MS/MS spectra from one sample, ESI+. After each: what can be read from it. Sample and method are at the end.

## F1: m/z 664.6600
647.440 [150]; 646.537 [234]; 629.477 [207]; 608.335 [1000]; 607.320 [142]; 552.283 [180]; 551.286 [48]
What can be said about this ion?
Tentative composition C43H86NO3+. A better scan would help confirm this. Much of the strong signal is not assigned to this ion. Retention time: 25.5 min.

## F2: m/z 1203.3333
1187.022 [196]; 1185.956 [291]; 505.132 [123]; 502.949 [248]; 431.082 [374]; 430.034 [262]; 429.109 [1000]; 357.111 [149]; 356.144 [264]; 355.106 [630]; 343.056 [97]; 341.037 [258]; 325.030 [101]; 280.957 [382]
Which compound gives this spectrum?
Likely siloxane background ion. A better scan would help confirm this. (p = 0.93). Retention time: 25.8 min.

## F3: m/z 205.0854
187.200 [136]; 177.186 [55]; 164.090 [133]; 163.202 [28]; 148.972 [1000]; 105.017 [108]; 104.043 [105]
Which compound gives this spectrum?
Tentative composition C12H13O3+. A better scan would help confirm this. Much of the strong signal is not assigned to this ion. Retention time: 25.3 min.

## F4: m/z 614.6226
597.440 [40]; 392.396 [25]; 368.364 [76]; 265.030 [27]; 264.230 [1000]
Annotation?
Ion formula C42H80NO+; adduct and structure open. A better scan would help confirm this. Retention time: 25.3 min.

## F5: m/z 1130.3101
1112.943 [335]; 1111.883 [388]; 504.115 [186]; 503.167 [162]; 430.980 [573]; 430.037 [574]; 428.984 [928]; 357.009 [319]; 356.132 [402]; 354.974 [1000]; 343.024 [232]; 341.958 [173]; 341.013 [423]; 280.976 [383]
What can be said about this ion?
Likely siloxane background ion. A better scan would help confirm this. (p = 0.93). Retention time: 25.4 min.

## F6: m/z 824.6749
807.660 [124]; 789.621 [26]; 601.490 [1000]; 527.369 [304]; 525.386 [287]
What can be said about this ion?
Ion formula C52H90NO6+; adduct and structure open. A better scan would help confirm this. Much of the strong signal is not assigned to this ion. Retention time: 25.5 min.

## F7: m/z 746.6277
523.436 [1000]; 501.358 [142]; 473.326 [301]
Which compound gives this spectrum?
Likely formula C46H80O6 ([M+NH4]+, ion C46H84NO6+). Likely class: Glycerolipids. A better scan would help confirm this. (p = 0.88). Retention time: 25.3 min.
Ranked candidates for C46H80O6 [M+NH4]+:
0.12 CCCCCCCCCCCCCCCC(=O)OCC(COC(=O)CCCCCCCCCCCCC)OC(=O)C(C)c1ccc(CC(C)C)cc1 (in silico)
0.03 CCCCCCCCCCCCCCCC(=O)OCC(COC(=O)C(C)c1ccc(CC(C)C)cc1)OC(=O)CCCCCCCCCCCCC (in silico)
0.85 not listed

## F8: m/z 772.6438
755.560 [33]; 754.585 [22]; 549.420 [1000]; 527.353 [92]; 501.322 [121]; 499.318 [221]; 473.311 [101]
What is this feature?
Ion formula C48H86NO6+; adduct and structure open. A better scan would help confirm this. Retention time: 25.3 min.

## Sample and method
Organism: Homo sapiens
Mass spectrometer: LTQ Velos ETD
Method: LC-MS/MS lipidomics, positive mode
Material: blood plasma
Clinical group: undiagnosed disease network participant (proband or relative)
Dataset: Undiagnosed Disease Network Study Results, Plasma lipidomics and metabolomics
